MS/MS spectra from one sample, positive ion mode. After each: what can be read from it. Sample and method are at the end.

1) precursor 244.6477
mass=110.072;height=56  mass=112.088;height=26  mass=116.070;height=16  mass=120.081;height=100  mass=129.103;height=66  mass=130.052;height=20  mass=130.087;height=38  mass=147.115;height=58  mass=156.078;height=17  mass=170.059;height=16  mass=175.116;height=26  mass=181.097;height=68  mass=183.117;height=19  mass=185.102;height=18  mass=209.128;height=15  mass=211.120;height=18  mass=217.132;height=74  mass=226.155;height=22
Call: Unknown. It comes off at 3.6 min.

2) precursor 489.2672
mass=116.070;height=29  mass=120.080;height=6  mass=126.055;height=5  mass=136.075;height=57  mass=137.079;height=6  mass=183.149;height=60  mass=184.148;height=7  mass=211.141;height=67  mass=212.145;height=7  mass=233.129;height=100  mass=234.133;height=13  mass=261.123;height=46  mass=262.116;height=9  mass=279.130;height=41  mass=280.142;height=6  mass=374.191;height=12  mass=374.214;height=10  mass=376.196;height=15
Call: Tentatively CC(C)CC(N)C(=O)N1CCCC1C(=O)NC(Cc1ccc(O)cc1)C(=O)N1CCCC1C(=O)O or a related isomer (C25H36N4O6, [M+H]+). Likely class: Polypeptides. Confidence 0.52. It comes off at 4.3 min.
Candidates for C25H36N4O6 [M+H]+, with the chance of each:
- CC(C)CC(N)C(=O)N1CCCC1C(=O)NC(Cc1ccc(O)cc1)C(=O)N1CCCC1C(=O)O, p=34%
- CCC(C)C(N)C(=O)N1CCCC1C(=O)NC(Cc1ccc(O)cc1)C(=O)N1CCCC1C(=O)O (in silico), p=6%
- not listed, p=60%
Fragment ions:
- 116.070 = C5H10NO2+
- 120.080 = C8H10N+
- 126.055 = C6H8NO2+
- 136.075 = C8H10NO+
- 183.149 = C10H19N2O+
- 211.141 = C6H19N4O4+
- 233.129 = C13H17N2O2+
- 261.123 = C14H17N2O3+
- 279.130 = C9H19N4O6+

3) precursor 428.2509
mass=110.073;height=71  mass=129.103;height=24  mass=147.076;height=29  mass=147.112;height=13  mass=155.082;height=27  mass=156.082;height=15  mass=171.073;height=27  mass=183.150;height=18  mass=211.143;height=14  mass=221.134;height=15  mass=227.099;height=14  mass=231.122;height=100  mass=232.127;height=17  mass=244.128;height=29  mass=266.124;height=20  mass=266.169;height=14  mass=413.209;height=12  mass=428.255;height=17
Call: Best ion formula, uncertain: C19H34N5O6+. This spectrum alone may not be enough to confirm it. Confidence 0.59. It comes off at 3.3 min.
Fragment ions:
- 129.103 = C6H13N2O+
- 147.076 = C5H11N2O3+
- 155.082 = C7H11N2O2+
- 156.082 = C11H10N+
- 183.150 = C10H19N2O+
- 211.143 = C9H17N5O+•
- 227.099 = C5H15N4O6+
- 231.122 = C11H19O5+ (loss of C8H15N5O)
- 244.128 = C10H18N3O4+ (loss of C9H16N2O2)
- 266.124 = C11H16N5O3+ (loss of C8H18O3)
- 266.169 = C10H24N3O5+ (loss of C9H10N2O)
- 428.255 = C19H34N5O6+ (precursor)

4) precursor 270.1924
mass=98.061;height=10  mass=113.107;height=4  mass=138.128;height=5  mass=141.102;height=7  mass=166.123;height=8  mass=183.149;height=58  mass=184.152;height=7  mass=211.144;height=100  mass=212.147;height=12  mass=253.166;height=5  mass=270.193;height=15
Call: Tentatively cyclo(L-Leu-Arg), CC(C)CC1NC(=O)C(CCCNC(=N)N)NC1=O or a related isomer (C12H23N5O2, [M+H]+). Likely class: Carboxylic acids and derivatives. Confidence 0.63. It comes off at 3.2 min.
Candidates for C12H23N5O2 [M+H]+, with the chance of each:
- cyclo(L-Leu-Arg), CC(C)CC1NC(=O)C(CCCNC(=N)N)NC1=O, p=63%
- CCC(C)C1NC(=O)C(CCCNC(=N)N)NC1=O (in silico), p=5%
- not listed, p=32%
Fragment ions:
- 98.061 = C5H8NO+ (loss of C7H16N4O)
- 138.128 = C9H16N+ (loss of C3H8N4O2)
- 141.102 = C7H13N2O+ (loss of C5H11N3O)
- 166.123 = C10H16NO+ (loss of C2H8N4O)
- 183.149 = C10H19N2O+ (loss of C2H5N3O)
- 211.144 = C11H19N2O2+ (loss of CH5N3)
- 253.166 = C12H21N4O2+ (loss of NH3)
- 270.193 = C12H24N5O2+ (precursor)

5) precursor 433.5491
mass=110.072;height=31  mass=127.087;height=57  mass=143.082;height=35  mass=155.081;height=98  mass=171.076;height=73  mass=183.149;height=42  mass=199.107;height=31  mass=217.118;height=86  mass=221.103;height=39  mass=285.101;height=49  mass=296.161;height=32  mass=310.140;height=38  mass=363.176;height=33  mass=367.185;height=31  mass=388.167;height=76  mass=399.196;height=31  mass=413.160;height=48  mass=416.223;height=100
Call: Unknown. It comes off at 3.7 min.

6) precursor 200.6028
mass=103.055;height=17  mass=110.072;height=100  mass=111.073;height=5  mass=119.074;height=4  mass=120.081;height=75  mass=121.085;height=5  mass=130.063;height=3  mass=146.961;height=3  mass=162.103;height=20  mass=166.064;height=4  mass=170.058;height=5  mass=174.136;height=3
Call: No annotation. It comes off at 3.4 min.

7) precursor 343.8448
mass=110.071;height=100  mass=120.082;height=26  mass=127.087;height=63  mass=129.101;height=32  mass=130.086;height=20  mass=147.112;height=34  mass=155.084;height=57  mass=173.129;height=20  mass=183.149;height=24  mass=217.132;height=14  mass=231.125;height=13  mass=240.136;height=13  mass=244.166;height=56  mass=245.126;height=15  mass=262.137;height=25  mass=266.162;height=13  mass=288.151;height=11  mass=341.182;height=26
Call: Low-mass fragments fit 120.082 C8H10N+. Often a marker: 120.082 (phenylalanine immonium); isomers are possible. It comes off at 3.3 min.

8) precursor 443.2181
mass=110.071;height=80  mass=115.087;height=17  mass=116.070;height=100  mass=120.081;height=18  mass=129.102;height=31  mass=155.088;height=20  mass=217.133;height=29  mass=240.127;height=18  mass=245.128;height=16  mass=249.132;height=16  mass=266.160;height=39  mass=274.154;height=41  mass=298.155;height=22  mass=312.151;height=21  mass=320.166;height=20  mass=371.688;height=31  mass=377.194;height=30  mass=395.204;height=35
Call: Low-mass fragments fit 120.081 C8H10N+, 116.070 C5H10NO2+, 115.087 C5H11N2O+. Often a marker: 120.081 (phenylalanine immonium); isomers are possible. It comes off at 4.0 min.

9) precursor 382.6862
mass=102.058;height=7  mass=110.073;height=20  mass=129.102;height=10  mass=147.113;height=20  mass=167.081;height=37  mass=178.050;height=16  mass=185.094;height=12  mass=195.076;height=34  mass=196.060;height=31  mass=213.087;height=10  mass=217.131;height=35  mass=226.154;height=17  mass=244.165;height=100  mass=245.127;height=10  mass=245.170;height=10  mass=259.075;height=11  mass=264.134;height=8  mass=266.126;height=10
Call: Low-mass fragments fit 147.113 C6H15N2O2+. It comes off at 3.8 min.

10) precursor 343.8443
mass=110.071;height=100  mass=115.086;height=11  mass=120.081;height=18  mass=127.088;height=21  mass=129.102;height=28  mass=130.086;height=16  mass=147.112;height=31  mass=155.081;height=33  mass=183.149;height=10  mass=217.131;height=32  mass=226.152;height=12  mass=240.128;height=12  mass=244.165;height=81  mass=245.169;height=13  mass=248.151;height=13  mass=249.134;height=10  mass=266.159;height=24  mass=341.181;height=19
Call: Low-mass fragments fit 127.088 C6H11N2O+, 120.081 C8H10N+, 115.086 C5H11N2O+. Often a marker: 120.081 (phenylalanine immonium); isomers are possible. It comes off at 3.4 min.

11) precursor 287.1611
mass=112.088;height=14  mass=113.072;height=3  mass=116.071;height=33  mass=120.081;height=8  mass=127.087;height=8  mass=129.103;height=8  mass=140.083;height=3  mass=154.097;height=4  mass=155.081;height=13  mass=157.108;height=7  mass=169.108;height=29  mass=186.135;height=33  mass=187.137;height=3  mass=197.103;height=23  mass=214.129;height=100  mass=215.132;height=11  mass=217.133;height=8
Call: Low-mass fragments fit 120.081 C8H10N+, 116.071 C5H10NO2+. It comes off at 4.0 min.

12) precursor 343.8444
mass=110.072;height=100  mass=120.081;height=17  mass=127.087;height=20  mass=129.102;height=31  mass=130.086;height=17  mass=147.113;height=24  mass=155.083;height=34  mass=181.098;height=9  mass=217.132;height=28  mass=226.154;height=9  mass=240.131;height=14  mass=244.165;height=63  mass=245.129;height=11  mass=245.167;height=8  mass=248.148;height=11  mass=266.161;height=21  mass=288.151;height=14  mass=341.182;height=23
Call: Low-mass fragments fit 120.081 C8H10N+. Often a marker: 120.081 (phenylalanine immonium); isomers are possible. It comes off at 3.4 min.

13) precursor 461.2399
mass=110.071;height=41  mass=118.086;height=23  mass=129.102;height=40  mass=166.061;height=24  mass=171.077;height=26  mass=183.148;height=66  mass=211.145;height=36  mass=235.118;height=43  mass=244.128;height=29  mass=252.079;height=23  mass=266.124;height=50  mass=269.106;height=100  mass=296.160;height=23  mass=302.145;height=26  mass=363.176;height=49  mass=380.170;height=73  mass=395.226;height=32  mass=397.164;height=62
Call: Low-mass fragments fit 118.086 C5H12NO2+. It comes off at 4.0 min.

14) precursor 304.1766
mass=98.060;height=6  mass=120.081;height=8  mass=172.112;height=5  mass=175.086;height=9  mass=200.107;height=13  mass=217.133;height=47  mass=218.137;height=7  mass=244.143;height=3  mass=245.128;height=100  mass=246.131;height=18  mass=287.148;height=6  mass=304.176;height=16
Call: Likely N=C(N)NCCCC1NC(=O)C(Cc2ccccc2)NC1=O or a close isomer (C15H21N5O2, [M+H]+). Likely class: Carboxylic acids and derivatives. Confidence 0.75. It comes off at 3.4 min.
Candidates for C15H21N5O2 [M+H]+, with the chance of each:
- N=C(N)NCCCC1NC(=O)C(Cc2ccccc2)NC1=O, p=75%
- not listed, p=25%
Fragment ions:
- 98.060 = C5H8NO+
- 120.081 = C8H10N+ (loss of C7H12N4O2)
- 172.112 = C12H14N+ (loss of C3H8N4O2)
- 175.086 = C10H11N2O+ (loss of C5H11N3O)
- 200.107 = C13H14NO+ (loss of C2H8N4O)
- 217.133 = C13H17N2O+ (loss of C2H5N3O)
- 245.128 = C14H17N2O2+ (loss of CH5N3)
- 304.176 = C15H22N5O2+ (precursor)

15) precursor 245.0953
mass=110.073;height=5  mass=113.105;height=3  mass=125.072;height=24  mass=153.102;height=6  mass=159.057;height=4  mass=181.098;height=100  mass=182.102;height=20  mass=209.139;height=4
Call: Tentatively Cyclo(L-Pro-OMet), C[S+]([O-])CCC1NC(=O)C2CCCN2C1=O or a related isomer (C10H16N2O3S, [M+H]+). Likely class: Carboxylic acids and derivatives. Confidence 0.60. It comes off at 3.0 min.
Candidates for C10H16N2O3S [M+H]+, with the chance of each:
- Cyclo(L-Pro-OMet), C[S+]([O-])CCC1NC(=O)C2CCCN2C1=O, p=60%
- not listed, p=40%
Fragment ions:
- 125.072 = C6H9N2O+ (loss of C4H8O2S)
- 153.102 = C8H13N2O+ (loss of C2H4O2S)
- 159.057 = C9H7N2O+ (loss of CH10O2S)
- 181.098 = C9H13N2O2+ (loss of CH4OS)

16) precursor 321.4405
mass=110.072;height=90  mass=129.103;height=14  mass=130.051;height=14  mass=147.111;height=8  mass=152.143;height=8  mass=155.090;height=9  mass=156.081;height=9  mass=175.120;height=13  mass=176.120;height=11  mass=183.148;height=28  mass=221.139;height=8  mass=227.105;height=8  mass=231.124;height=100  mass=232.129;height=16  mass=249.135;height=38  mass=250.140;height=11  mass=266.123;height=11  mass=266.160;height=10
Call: No confident match or formula. It comes off at 3.2 min.

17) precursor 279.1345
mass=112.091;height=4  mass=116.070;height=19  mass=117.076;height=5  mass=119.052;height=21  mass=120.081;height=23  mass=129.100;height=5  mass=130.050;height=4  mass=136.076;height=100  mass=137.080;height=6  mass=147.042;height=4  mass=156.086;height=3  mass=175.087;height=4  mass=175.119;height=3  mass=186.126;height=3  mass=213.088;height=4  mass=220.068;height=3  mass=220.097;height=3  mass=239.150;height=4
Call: Tentatively tyrosyl-proline, NC(Cc1ccc(O)cc1)C(=O)N1CCCC1C(=O)O or a related isomer (C14H18N2O4, [M+H]+). Likely class: Carboxylic acids and derivatives. Confidence 0.50. It comes off at 2.9 min.
Candidates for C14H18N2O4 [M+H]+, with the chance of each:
- tyrosyl-proline, NC(Cc1ccc(O)cc1)C(=O)N1CCCC1C(=O)O, p=50%
- not listed, p=50%
Fragment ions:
- 116.070 = C5H10NO2+ (loss of C9H9NO2)
- 120.081 = C8H10N+ (loss of C6H9NO4)
- 136.076 = C8H10NO+ (loss of C6H9NO3)
- 175.087 = C10H11N2O+ (loss of C4H8O3)

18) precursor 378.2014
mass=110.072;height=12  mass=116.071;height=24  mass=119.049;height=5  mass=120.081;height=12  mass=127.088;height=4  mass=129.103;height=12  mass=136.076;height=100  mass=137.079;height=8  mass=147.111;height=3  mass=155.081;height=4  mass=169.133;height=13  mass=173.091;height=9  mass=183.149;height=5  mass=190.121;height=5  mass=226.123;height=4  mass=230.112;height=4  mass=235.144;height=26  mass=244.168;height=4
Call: Likely Tyr-Val-Pro, CC(C)C(NC(=O)C(N)Cc1ccc(O)cc1)C(=O)N1CCCC1C(=O)O or a close isomer (C19H27N3O5, [M+H]+). Likely class: Carboxylic acids and derivatives. Confidence 0.74. It comes off at 3.8 min.
Candidates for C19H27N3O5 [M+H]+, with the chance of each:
- Tyr-Val-Pro, CC(C)C(NC(=O)C(N)Cc1ccc(O)cc1)C(=O)N1CCCC1C(=O)O, p=74%
- not listed, p=26%
Fragment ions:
- 110.072 = C5H8N3+
- 116.071 = C5H10NO2+
- 119.049 = C8H7O+
- 120.081 = C8H10N+
- 127.088 = C6H11N2O+
- 129.103 = C6H13N2O+
- 136.076 = C8H10NO+
- 155.081 = C7H11N2O2+
- 169.133 = C9H17N2O+
- 173.091 = C7H13N2O3+
- 183.149 = C10H19N2O+ (loss of C9H9NO4)
- 226.123 = C15H16NO+ (loss of C4H12N2O4)
- 230.112 = C9H16N3O4+ (loss of C10H12O)
- 235.144 = C13H19N2O2+ (loss of C6H9NO3)

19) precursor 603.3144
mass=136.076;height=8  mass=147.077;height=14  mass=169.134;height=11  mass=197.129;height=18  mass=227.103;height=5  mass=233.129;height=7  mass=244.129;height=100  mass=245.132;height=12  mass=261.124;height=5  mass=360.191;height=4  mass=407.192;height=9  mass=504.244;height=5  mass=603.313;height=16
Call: Likely CC(C)C(N)C(=O)N1CCCC1C(=O)NC(Cc1ccc(O)cc1)C(=O)N1CCCC1C(=O)NC(CCC(N)=O)C(=O)O or a close isomer (C29H42N6O8, [M+H]+). Likely class: Polypeptides. Confidence 0.78. It comes off at 3.9 min.
Candidates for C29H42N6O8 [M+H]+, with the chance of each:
- CC(C)C(N)C(=O)N1CCCC1C(=O)NC(Cc1ccc(O)cc1)C(=O)N1CCCC1C(=O)NC(CCC(N)=O)C(=O)O, p=78%
- not listed, p=22%
Fragment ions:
- 136.076 = C8H10NO+
- 147.077 = C5H11N2O3+
- 169.134 = C9H17N2O+
- 197.129 = C10H17N2O2+
- 233.129 = C13H17N2O2+
- 244.129 = C10H18N3O4+
- 261.124 = C14H17N2O3+
- 504.244 = C24H34N5O7+ (loss of C5H9NO)
- 603.313 = C29H43N6O8+ (precursor)

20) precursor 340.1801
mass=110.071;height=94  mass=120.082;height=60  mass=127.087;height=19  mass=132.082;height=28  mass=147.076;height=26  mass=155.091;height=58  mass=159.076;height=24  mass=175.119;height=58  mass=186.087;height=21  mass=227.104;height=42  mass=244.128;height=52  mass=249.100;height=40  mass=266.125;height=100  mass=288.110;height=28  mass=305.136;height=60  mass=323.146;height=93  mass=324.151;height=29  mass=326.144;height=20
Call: Low-mass fragments fit 147.076 C5H11N2O3+, 132.082 C9H10N+, 120.082 C8H10N+. Often a marker: 120.082 (phenylalanine immonium); isomers are possible. It comes off at 3.4 min.

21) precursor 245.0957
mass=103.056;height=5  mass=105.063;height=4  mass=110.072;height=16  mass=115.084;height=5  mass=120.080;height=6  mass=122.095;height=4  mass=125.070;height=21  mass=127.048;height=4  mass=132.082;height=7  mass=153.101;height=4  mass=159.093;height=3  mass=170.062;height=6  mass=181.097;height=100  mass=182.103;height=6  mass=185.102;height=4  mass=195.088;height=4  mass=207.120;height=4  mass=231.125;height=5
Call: Tentatively Cyclo(L-Pro-OMet), C[S+]([O-])CCC1NC(=O)C2CCCN2C1=O or a related isomer (C10H16N2O3S, [M+H]+). Likely class: Carboxylic acids and derivatives. Confidence 0.56. It comes off at 3.1 min.
Candidates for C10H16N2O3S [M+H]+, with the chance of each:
- Cyclo(L-Pro-OMet), C[S+]([O-])CCC1NC(=O)C2CCCN2C1=O, p=56%
- not listed, p=44%
Fragment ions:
- 120.080 = C8H10N+ (loss of C2H7NO3S)
- 125.070 = C6H9N2O+ (loss of C4H8O2S)
- 132.082 = C9H10N+ (loss of CH7NO3S)
- 170.062 = C8H12NOS+ (loss of C2H5NO2)
- 181.097 = C9H13N2O2+ (loss of CH4OS)

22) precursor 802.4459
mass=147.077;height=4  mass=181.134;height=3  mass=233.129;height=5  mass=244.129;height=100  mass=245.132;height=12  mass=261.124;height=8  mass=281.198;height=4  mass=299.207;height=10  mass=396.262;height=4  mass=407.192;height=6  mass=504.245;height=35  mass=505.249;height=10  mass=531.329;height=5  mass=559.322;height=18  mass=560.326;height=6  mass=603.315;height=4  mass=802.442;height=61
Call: Tentatively CC(NC(=O)C(N)CCCCN)C(=O)NC(C(=O)N1CCCC1C(=O)NC(Cc1ccc(O)cc1)C(=O)N1CCCC1C(=O)NC(CCC(N)=O)C(=O)O)C(C)C or a related isomer (C38H59N9O10, [M+H]+). Likely class: Carboxylic acids and derivatives. Confidence 0.52. It comes off at 3.7 min.
Candidates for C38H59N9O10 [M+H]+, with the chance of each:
- CC(NC(=O)C(N)CCCCN)C(=O)NC(C(=O)N1CCCC1C(=O)NC(Cc1ccc(O)cc1)C(=O)N1CCCC1C(=O)NC(CCC(N)=O)C(=O)O)C(C)C, p=52%
- CC(N)C(=O)NC(CCCCN)C(=O)NC(C(=O)N1CCCC1C(=O)NC(Cc1ccc(O)cc1)C(=O)N1CCCC1C(=O)NC(CCC(N)=O)C(=O)O)C(C)C (in silico), p=4%
- not listed, p=44%
Fragment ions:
- 233.129 = C13H17N2O2+
- 261.124 = C14H17N2O3+
- 299.207 = C14H27N4O3+
- 802.442 = C38H60N9O10+ (precursor)

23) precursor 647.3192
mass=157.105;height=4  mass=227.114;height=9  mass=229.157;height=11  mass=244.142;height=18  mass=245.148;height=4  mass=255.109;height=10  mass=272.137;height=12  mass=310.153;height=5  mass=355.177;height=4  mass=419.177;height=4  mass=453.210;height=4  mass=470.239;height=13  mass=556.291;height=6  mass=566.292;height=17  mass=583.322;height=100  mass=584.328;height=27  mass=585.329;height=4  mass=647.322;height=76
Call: Best ion formula, uncertain: C26H47N8O9S+. Confidence 0.87. It comes off at 3.4 min.
Fragment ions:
- 157.105 = C9H17S+
- 229.157 = C11H21N2O3+
- 244.142 = C9H18N5O3+
- 556.291 = C24H42N7O6S+ (loss of C2H5NO3)
- 566.292 = C25H40N7O8+ (loss of CH7NOS)
- 584.328 = C25H44N8O8+•
- 647.322 = C26H47N8O9S+ (precursor)

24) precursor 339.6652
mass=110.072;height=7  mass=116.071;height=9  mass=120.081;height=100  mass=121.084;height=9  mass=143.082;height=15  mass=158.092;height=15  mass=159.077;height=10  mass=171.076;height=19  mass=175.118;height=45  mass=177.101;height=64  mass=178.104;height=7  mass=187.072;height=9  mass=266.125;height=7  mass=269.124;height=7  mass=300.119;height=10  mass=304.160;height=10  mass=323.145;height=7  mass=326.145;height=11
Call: Low-mass fragments fit 120.081 C8H10N+, 116.071 C5H10NO2+. Often a marker: 120.081 (phenylalanine immonium); isomers are possible. It comes off at 3.5 min.

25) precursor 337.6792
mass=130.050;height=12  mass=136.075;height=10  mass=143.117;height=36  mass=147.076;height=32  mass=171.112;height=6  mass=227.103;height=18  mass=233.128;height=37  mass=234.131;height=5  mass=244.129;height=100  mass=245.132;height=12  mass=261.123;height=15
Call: Low-mass fragments fit 130.050 C5H8NO3+. It comes off at 4.0 min.

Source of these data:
Sample origin: Cutibacterium acnes
Instrument: maXis
Method: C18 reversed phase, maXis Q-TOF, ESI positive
Extract: methanol-water (4:1)
Medium: BHI with XAD16
Treatment: monoculture
Setting: anaerobic
Material: culture XAD16 extract
Strain: KPA171202
Data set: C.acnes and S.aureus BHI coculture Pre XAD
